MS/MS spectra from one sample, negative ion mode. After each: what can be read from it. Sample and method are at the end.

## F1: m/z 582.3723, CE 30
283.2561 15.6
307.2735 2.3
407.9865 10.7
508.3374 100.0 C25H51NO7P- loss of C3H6O2
532.3429 45.8 C27H51NO7P- loss of CH6O2
546.3465 6.2
Interpretation: Tentative composition C28H57NO9P-. This scan alone may not settle the call. Retention time: 2.9 min.

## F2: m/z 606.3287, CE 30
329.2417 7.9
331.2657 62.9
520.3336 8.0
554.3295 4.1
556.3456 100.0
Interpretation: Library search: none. Tentative formulas, best first: C29H52NO10S-, score 0.28. Retention time: 2.8 min.

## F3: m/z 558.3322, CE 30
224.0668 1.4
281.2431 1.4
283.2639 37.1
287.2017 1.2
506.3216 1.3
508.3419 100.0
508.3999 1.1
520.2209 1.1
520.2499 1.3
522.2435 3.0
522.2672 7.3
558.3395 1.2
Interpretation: Composition C26H54ClNO7P-; not identified further. Retention time: 2.9 min.

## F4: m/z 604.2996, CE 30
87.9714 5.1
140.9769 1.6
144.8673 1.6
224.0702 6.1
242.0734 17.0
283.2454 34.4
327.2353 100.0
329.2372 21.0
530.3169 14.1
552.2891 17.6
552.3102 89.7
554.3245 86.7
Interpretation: Tentative composition C30H50ClNO7P-. What was isolated is the M+2 isotope of that ion. Retention time: 2.9 min.

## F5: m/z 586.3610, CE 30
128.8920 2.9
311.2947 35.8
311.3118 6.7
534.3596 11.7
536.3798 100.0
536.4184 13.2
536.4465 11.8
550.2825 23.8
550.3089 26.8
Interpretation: Tentative composition C28H58ClNO7P-. This scan alone may not settle the call. Retention time: 2.9 min.

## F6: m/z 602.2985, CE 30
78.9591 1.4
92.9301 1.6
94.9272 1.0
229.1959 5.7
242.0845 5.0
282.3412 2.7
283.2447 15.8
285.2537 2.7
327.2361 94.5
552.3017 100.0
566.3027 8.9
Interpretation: Tentative composition C30H50ClNO7P-. Retention time: 2.9 min.

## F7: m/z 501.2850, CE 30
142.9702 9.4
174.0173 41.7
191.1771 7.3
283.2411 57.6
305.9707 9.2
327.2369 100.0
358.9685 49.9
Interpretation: Tentative composition C29H41O7-. Retention time: 2.9 min.

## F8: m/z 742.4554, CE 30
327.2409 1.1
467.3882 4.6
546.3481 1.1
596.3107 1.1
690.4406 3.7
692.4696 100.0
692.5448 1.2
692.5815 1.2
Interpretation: Tentative composition C40H70ClNO7P-. Retention time: 2.9 min.

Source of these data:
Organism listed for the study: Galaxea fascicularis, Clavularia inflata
MS platform: ABI Sciex 6600 TripleTOF
Study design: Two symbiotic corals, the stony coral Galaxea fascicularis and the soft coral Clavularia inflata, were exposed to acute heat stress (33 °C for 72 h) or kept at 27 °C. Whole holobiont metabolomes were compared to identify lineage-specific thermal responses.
Method: HILIC, negative mode
Material: whole coral holobiont
Treatment: heat stress (33 °C)
Time: 72 h
Title: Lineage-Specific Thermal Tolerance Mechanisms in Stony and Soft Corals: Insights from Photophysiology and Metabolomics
